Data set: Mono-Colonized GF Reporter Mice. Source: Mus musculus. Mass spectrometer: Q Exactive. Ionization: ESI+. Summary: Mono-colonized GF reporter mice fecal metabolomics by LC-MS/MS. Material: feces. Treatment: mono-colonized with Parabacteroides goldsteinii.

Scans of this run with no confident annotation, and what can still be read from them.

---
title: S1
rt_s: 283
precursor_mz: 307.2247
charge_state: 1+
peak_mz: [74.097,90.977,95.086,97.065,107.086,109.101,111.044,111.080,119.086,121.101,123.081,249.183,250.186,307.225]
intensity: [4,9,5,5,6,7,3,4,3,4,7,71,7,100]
label: [null,null,"C7H11+","C6H9O+","C8H11+","C8H13+","C6H7O2+","C7H11O+","C9H11+",null,null,"C14H26NaO2+ (C3H6O lost)",null,"precursor"]
Interpretation: Tentative composition C17H32NaO3+. (p = 0.57)

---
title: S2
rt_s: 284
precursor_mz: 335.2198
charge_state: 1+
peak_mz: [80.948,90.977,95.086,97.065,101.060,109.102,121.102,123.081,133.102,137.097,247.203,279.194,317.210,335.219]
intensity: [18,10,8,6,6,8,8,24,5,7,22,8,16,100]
label: [null,null,"C7H11+","C6H9O+","C5H9O2+","C8H13+",null,null,"C10H13+","C9H13O+","C15H28NaO+ (C3H4O3 lost)","C15H28NaO3+ (C3H4O lost)","C18H30NaO3+ (H2O lost)","precursor"]
Interpretation: C18H32NaO4+; most likely C18H32O4 as [M+Na]+. No structure assigned. (p = 0.77)

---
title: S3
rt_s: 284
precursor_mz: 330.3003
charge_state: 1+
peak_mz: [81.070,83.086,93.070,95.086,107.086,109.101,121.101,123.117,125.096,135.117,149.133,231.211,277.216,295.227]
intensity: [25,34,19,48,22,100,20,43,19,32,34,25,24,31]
label: ["C6H9+","C6H11+","C7H9+","C7H11+","C8H11+","C8H13+",null,"C9H15+","C8H13O+","C10H15+","C11H17+","C17H27+ (C2H13NO3 lost)",null,null]
Interpretation: Tentative composition C19H40NO3+. This scan alone may not settle the call. (p = 0.86)

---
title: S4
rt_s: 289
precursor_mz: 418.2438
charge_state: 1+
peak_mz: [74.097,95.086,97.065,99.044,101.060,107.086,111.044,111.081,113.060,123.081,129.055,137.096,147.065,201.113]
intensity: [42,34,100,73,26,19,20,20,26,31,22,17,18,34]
label: [null,"C7H11+","C6H9O+","C5H7O2+","C5H9O2+","C8H11+","C6H7O2+","C7H11O+","C6H9O2+",null,"C6H9O3+","C9H13O+","C6H11O4+","C10H17O4+"]
Interpretation: Tentative composition C20H36NO8+. (p = 0.77)

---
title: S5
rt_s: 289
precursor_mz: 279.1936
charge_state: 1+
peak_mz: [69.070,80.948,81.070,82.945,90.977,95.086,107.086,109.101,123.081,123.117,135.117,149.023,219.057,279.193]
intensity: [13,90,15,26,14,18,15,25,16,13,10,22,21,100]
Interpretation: The ion is C15H28NaO3+. This ion alone may not settle the call.

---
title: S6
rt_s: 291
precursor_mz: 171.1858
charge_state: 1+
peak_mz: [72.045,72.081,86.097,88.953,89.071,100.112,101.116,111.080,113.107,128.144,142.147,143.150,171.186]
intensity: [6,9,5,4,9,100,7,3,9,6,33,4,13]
label: [null,"C4H10N+ (C6H13N lost)","C5H12N+ (C5H11N lost)",null,null,"C6H14N+ (C4H9N lost)",null,null,"C6H13N2+ (C4H10 lost)","C8H18N+ (C2H5N lost)",null,null,"precursor"]
Interpretation: C10H23N2+; most likely C10H22N2 as [M+H]+. No structure assigned. (p = 0.88).
Candidates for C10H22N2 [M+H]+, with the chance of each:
- N,N,N',N'-tetraethylethene-1,2-diamine, CCN(C=CN(CC)CC)CC, p=0.17
- other, p=0.83

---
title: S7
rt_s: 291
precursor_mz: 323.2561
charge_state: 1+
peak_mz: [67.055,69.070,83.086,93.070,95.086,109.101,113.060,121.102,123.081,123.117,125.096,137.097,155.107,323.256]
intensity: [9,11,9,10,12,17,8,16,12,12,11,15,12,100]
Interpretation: Ranked ion formulas (unconfirmed): C18H36NaO3+, score 0.09. Small ions: 123.117 C9H15+, 113.060 C6H9O2+, 109.101 C8H13+, 95.086 C7H11+, 93.070 C7H9+, 83.086 C6H11+, 69.070 C5H9+, 67.055 C5H7+.

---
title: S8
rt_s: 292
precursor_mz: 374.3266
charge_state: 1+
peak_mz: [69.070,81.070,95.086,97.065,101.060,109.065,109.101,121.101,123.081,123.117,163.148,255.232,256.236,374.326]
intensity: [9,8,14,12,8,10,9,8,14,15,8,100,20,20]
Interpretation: Ranked ion formulas (unconfirmed): C21H44NO4+, score 0.76. The first would be C21H40O4 as [M+NH4]+. Assuming C21H44NO4+: peaks explained: 255.232 C16H31O2+, 163.148 C12H19+, 123.117 C9H15+, 109.101 C8H13+, 109.065 C7H9O+, 101.060 C5H9O2+, 97.065 C6H9O+, 95.086 C7H11+, 81.070 C6H9+, 69.070 C5H9+.

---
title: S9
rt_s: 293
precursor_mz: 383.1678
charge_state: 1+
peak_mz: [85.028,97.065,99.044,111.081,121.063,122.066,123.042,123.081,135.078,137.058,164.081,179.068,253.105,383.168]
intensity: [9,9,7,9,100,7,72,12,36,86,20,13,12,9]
label: ["C4H5O2+","C6H9O+","C5H7O2+","C7H11O+","C6H10NaO+",null,"C5H8NaO2+",null,"C7H12NaO+","C6H10NaO2+",null,"C8H12NaO3+","C11H18NaO5+","precursor"]
Interpretation: C17H28NaO8+; most likely C17H28O8 as [M+Na]+. No structure assigned. (p = 0.88)

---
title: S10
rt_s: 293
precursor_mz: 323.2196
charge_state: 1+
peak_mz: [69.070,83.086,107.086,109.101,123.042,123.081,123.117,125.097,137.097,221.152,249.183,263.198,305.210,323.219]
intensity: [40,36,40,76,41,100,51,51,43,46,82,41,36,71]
label: ["C5H9+","C6H11+","C8H11+","C8H13+","C5H8NaO2+",null,"C9H15+","C8H13O+","C9H13O+","C12H22NaO2+","C14H26NaO2+ (C3H6O2 lost)","C15H28NaO2+ (C2H4O2 lost)","C17H30NaO3+ (H2O lost)","precursor"]
Interpretation: C17H32NaO4+; most likely C17H32O4 as [M+Na]+. No structure assigned. This ion alone may not settle the call. (p = 0.73)

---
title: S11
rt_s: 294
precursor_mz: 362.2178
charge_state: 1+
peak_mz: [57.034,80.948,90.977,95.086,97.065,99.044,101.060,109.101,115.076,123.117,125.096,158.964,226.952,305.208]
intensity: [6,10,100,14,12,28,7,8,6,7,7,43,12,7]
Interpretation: The ion is C17H32NO7+. This scan alone may not settle the call. Much of the strong signal is not assigned to this ion.

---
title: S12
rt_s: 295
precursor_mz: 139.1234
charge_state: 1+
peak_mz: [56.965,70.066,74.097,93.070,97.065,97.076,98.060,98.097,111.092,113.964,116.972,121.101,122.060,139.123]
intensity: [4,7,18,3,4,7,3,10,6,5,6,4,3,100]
label: [null,"C4H8N+ (C4H7N lost)","C4H12N+ (C4H3N lost)","C7H9+ (CH6N2 lost)",null,"C5H9N2+ (C3H6 lost)",null,"C6H12N+ (C2H3N lost)","C6H11N2+ (C2H4 lost)",null,null,null,null,"precursor"]
Interpretation: Tentative composition C8H15N2+. The call may need more than this one scan. (p = 0.73)

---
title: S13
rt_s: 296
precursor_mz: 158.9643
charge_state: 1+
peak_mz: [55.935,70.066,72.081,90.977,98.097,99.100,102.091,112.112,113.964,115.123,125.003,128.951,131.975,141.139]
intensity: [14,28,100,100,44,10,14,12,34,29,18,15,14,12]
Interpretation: Not annotated.

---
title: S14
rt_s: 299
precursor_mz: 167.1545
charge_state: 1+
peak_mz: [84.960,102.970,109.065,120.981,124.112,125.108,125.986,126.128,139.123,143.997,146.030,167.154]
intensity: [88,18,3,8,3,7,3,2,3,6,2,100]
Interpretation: Tentative composition C10H19N2+. The call may need more than this one scan. Much of the strong signal is not assigned to this ion.

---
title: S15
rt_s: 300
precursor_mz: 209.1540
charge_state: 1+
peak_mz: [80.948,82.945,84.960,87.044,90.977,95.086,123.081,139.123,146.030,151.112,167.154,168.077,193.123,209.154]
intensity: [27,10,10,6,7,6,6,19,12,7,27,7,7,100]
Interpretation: The ion is C13H21O2+. This scan alone may not settle the call.

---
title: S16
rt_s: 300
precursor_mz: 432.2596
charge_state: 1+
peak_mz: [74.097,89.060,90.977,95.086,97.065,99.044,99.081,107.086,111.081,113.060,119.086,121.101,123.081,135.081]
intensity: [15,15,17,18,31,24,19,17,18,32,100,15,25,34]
label: [null,"C4H9O2+",null,"C7H11+","C6H9O+","C5H7O2+","C6H11O+","C8H11+","C7H11O+","C6H9O2+","C9H11+",null,null,"C9H11O+"]
Interpretation: Tentative composition C21H38NO8+. (p = 0.83)

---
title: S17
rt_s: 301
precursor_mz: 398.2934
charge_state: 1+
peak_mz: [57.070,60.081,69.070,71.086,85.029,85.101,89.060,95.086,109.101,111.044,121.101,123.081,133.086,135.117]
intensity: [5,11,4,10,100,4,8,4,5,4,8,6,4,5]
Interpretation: Small ions: 109.101 C8H13+, 89.060 C4H9O2+, 85.029 C4H5O2+, 71.086 C5H11+, 60.081 C3H10N+, 57.070 C4H9+.

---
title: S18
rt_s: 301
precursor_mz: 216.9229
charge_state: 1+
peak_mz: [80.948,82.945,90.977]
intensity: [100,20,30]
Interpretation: Probably not a sample metabolite as such: salt cluster ion, C2O2ClF3Na3+. (p = 0.97)

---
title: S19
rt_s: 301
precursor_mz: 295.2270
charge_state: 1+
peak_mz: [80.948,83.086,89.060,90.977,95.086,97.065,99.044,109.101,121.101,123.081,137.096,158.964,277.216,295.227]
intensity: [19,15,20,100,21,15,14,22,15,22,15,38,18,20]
label: [null,"C6H11+",null,null,"C7H11+","C6H9O+","C5H7O2+","C8H13+",null,null,"C9H13O+",null,"C18H29O2+ (H2O lost)","precursor"]
Interpretation: C18H31O3+; most likely C18H30O3 as [M+H]+. No structure assigned. (p = 0.85)

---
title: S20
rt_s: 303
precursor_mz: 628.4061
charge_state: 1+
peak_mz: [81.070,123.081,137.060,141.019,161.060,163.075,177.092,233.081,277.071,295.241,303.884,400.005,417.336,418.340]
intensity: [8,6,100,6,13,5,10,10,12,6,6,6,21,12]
label: ["C6H9+",null,"C8H9O2+","C6H5O4+","C10H9O2+","C10H11O2+","C11H13O2+","C13H13O4+","C14H13O6+",null,null,null,"C27H45O3+",null]
Interpretation: Tentative composition C33H58NO10+. (p = 0.69)

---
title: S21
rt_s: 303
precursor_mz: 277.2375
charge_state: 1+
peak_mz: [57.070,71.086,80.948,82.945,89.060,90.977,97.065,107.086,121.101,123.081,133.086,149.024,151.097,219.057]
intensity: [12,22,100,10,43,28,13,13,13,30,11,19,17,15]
label: ["C4H9+","C5H11+",null,null,null,null,"C6H9O+","C8H11+",null,null,null,null,"C6H15O4+",null]
Interpretation: The ion is C15H33O4+. Likely class: Organooxygen compounds. (p = 1.00)

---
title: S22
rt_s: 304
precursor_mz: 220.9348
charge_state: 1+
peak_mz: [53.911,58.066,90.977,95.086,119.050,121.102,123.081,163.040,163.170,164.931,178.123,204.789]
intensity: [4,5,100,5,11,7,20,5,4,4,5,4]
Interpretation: No confident match or formula.

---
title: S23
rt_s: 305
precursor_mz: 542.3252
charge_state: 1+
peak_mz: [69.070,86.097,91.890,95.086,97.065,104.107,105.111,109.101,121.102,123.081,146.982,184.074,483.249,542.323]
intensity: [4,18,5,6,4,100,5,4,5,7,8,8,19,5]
label: [null,"C5H12N+",null,"C7H11+",null,"C5H14NO+",null,null,null,null,"C2H5NaO4P+",null,"C23H41NaO7P+ (C3H9N lost)","precursor"]
Interpretation: C26H50NNaO7P+; most likely C26H50NO7P as [M+Na]+. No structure assigned. Likely class: Glycerophospholipids. (p = 0.92)

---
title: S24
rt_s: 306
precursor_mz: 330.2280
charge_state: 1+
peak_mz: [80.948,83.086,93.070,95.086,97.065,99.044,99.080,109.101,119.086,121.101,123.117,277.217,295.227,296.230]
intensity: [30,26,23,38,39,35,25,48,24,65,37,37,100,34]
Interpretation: Small ions: 123.117 C9H15+, 119.086 C9H11+, 109.101 C8H13+, 99.044 C5H7O2+, 97.065 C6H9O+, 95.086 C7H11+, 93.070 C7H9+, 83.086 C6H11+.

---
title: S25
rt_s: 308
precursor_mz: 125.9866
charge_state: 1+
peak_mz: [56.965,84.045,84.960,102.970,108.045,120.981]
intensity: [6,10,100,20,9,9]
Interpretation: Probably not a sample metabolite as such: calcium adduct ion, CaC3H4NO2+. (p = 0.65)

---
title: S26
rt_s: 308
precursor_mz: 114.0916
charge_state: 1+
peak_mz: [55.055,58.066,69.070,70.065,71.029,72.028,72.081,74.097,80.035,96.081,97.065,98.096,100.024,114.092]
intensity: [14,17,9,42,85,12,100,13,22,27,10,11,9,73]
label: ["C4H7+ (C2H5NO lost)","C3H8N+ (C3H4O lost)","C5H9+ (CH3NO lost)","C4H8N+ (C2H4O lost)",null,null,"C4H10N+ (C2H2O lost)",null,null,"C6H10N+ (H2O lost)","C6H9O+ (NH3 lost)",null,null,"precursor"]
Interpretation: C6H12NO+; most likely C6H11NO as [M+H]+. No structure assigned. (p = 0.86).
Candidates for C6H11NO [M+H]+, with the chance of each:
- 3-iminohexan-2-one, CCCC(=N)C(C)=O, p=0.08
- 2-Acetylpyrrolidine, CC(=O)C1CCCN1, p=0.05
- 5-iminohexan-2-one, CC(=N)CCC(C)=O, p=0.03
- other, p=0.84

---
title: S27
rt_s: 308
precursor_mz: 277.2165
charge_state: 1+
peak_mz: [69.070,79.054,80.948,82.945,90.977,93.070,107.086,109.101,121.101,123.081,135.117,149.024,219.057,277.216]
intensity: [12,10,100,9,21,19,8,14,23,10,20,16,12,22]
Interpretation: The ion is C18H29O2+. Much of the strong signal is not assigned to this ion.

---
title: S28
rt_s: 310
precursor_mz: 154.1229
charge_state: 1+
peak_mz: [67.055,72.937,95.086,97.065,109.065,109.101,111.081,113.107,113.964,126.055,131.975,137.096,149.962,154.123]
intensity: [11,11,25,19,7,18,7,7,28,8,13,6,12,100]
label: ["C5H7+ (C4H9NO lost)",null,"C7H11+ (C2H5NO lost)","C6H9O+ (C3H7N lost)","C7H9O+ (C2H7N lost)","C8H13+ (CH3NO lost)","C7H11O+ (C2H5N lost)",null,null,null,null,"C9H13O+ (NH3 lost)",null,"precursor"]
Interpretation: Tentative composition C9H16NO+. (p = 0.79)

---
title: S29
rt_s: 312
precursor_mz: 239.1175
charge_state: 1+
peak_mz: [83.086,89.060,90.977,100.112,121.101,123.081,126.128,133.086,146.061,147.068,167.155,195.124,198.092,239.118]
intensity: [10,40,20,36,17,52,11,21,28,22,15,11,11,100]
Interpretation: Tentative composition C15H15N2O+. The call may need more than this one scan.
